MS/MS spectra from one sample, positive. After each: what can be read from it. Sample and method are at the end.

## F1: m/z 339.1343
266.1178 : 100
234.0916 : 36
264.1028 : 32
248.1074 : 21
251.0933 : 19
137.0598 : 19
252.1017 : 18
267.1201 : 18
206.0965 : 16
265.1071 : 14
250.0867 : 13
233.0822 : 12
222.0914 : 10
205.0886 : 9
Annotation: [M+H]+ of C19H18N2O4; a weak lead is COc1cc(C2NC(C(=O)O)Cc3c2[nH]c2ccccc32)ccc1O or something close to it. Class: Harmala alkaloids. Estimated probability 0.52. Retention 160 s.
Assigned peaks: 137.0598 C8H9O2+; 206.0965 C15H12N+; 222.0914 C15H12NO+; 234.0916 C16H12NO+; 248.1074 C17H14NO+ loss of C2H5NO3; 250.0867 C16H12NO2+ loss of C3H7NO2; 251.0933 C16H13NO2+•; 252.1017 C16H14NO2+ loss of C3H5NO2; 264.1028 C17H14NO2+ loss of C2H5NO2; 266.1178 C17H16NO2+ loss of C2H3NO2
Ranked candidates for C19H18N2O4 [M+H]+: 0.36 COc1cc(C2NC(C(=O)O)Cc3c2[nH]c2ccccc32)ccc1O; 0.19 COc1ccc(C2NC(C(=O)O)Cc3c2[nH]c2ccccc32)cc1O; 0.45 other

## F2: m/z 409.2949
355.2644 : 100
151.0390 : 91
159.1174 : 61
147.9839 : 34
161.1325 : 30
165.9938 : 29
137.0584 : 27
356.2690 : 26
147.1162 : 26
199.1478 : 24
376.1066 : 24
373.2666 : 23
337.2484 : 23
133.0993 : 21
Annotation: Composition C24H41O5+; not identified further. Retention 210 s.

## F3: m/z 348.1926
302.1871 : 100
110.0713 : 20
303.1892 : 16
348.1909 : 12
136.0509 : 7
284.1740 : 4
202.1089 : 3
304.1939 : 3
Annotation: Best ion formula, uncertain: C18H26N3O4+. Estimated probability 0.72. Retention 181 s.
Assigned peaks: 110.0713 C5H8N3+; 136.0509 C6H6N3O+; 302.1871 C17H24N3O2+ loss of CH2O2; 348.1909 C18H26N3O4+ (precursor)

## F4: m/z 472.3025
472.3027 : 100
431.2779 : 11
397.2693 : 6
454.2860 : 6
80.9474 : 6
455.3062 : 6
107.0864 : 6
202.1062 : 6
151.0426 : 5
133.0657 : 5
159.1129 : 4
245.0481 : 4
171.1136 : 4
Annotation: Best ion formula, uncertain: C26H43NNaO5+. This ion alone may not settle the call. Retention 228 s.

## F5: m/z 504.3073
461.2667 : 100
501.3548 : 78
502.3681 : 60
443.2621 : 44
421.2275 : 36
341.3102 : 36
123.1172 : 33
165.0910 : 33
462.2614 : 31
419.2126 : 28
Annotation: Best ion formula, uncertain: C23H48NNaO7P+. A better scan would help confirm this. Retention 333 s.

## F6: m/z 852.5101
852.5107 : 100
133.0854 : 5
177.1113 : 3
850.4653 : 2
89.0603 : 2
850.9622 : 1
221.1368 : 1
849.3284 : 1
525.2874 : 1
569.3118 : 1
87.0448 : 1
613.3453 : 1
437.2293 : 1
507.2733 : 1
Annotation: Low-mass fragments fit 133.0854 C6H13O3+. Retention 173 s.

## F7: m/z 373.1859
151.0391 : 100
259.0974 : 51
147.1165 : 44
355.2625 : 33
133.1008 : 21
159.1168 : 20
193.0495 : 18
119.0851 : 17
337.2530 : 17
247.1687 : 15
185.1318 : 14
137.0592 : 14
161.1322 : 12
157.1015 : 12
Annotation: Best ion formula, uncertain: C18H29O8+. Estimated probability 0.59. Retention 179 s.
Assigned peaks: 119.0851 C9H11+; 133.1008 C10H13+; 137.0592 C8H9O2+; 147.1165 C11H15+; 151.0391 C8H7O3+; 157.1015 C12H13+; 159.1168 C12H15+; 161.1322 C12H17+; 185.1318 C14H17+; 193.0495 C10H9O4+; 247.1687 C16H23O2+; 259.0974 C15H15O4+
Ranked candidates for C18H28O8 [M+H]+: 0.05 CC1(C)CC(=O)C=C2C1CCC2(O)COC1OC(CO)C(O)C(O)C1O; 0.04 CCC=CCC1(OC2OC(CO)C(O)C(O)C2O)CCC=CC1C(=O)O; 0.04 CC1(C)CC(=O)C=C2CC(O)(OC3OC(CO)C(O)C(O)C3O)CCC21; 0.87 other

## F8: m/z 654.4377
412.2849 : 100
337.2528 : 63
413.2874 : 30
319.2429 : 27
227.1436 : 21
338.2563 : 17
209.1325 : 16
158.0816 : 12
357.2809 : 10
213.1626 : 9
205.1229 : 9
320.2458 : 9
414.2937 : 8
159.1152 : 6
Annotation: Best ion formula, uncertain: C39H60NO7+. Estimated probability 0.54. Retention 358 s.
Assigned peaks: 158.0816 C7H12NO3+; 205.1229 C13H17O2+; 209.1325 C16H17+; 227.1436 C16H19O+; 319.2429 C24H31+; 337.2528 C24H33O+; 412.2849 C26H38NO3+

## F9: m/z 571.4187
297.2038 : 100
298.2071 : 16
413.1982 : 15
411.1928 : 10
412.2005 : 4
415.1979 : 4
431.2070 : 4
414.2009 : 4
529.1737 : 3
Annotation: Composition C30H60NaO8+; not identified further. A better scan would help confirm this. Estimated probability 0.96. Retention 289 s.
Assigned peaks: 297.2038 C15H30NaO4+

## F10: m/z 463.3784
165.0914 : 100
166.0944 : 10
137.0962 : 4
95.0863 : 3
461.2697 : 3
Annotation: Ion C29H51O4+, likely [M+H]+ of C29H50O4; structure open. Estimated probability 0.77. Retention 355 s.
Assigned peaks: 137.0962 C9H13O+; 165.0914 C10H13O2+
Ranked candidates for C29H50O4 [M+H]+: 0.48 Cc1c(C)c2c(c(C)c1O)CCC(C)(CCCC(C)CCCC(C)(O)CCCC(C)(C)O)O2; 0.04 Cc1c(C)c2c(c(C)c1O)CCC(C)(CCCC(C)CC(O)CC(C)CCCC(C)(C)O)O2; 0.48 other

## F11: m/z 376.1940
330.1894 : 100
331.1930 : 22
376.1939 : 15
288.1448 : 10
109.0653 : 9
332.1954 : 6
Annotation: Neutral losses: CH2O2 to 330.1894. Candidate ion formulas, none certain: C21H30NO3S+, score 0.27. Retention 300 s.

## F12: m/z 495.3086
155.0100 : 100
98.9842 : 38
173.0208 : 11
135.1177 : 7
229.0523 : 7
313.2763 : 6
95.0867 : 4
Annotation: Ion C24H48O8P+, likely [M+H]+ of C24H47O8P; structure open. Class: Glycerophospholipids. Estimated probability 0.97. Retention 362 s.
Assigned peaks: 98.9842 H4O4P+; 135.1177 C10H15+; 155.0100 C3H8O5P+; 173.0208 C3H10O6P+

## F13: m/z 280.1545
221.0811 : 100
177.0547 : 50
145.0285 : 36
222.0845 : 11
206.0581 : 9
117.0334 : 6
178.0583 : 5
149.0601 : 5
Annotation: [M]+ of C15H22NO4, probably Feruloylcholine, COc1cc(C=CC(=O)OCC[N+](C)(C)C)ccc1O. Class: Cinnamic acids and derivatives. Estimated probability 0.77. Retention 145 s.
Assigned peaks: 117.0334 C8H5O+; 145.0285 C9H5O2+; 149.0601 C9H9O2+ (piece *C=Cc1ccc(O)c(OC)c1); 177.0547 C10H9O3+ feruloyl acylium; 221.0811 C12H13O4+ (piece *CCOC(=O)C=Cc1ccc(O)c(OC)c1)
Ranked candidates for C15H22NO4 [M]+: 0.77 Feruloylcholine, COc1cc(C=CC(=O)OCC[N+](C)(C)C)ccc1O; 0.05 COc1ccc(C=CC(=O)OCC[N+](C)(C)C)cc1O; 0.18 other

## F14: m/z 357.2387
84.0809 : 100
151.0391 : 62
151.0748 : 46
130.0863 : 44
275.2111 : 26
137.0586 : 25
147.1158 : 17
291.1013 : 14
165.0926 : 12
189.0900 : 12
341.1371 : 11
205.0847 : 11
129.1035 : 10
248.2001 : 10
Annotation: Ion C18H33N2O5+, likely [M+H]+ of C18H32N2O5; structure open. Class: Carboxylic acids and derivatives. Estimated probability 0.78. Retention 179 s.
Assigned peaks: 84.0809 C5H10N+; 130.0863 C6H12NO2+; 151.0391 C8H7O3+; 151.0748 C9H11O2+; 189.0900 C12H13O2+; 248.2001 C16H26NO+; 275.2111 C17H27N2O+ loss of CH6O4

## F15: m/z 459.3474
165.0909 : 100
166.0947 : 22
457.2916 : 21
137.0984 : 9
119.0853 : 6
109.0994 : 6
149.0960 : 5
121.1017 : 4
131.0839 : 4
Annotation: Ion C29H47O4+, likely [M+H]+ of C29H46O4; structure open. Class: Prenol lipids. Estimated probability 0.86. Retention 336 s.
Assigned peaks: 119.0853 C9H11+; 121.1017 C9H13+; 149.0960 C10H13O+; 165.0909 C10H13O2+
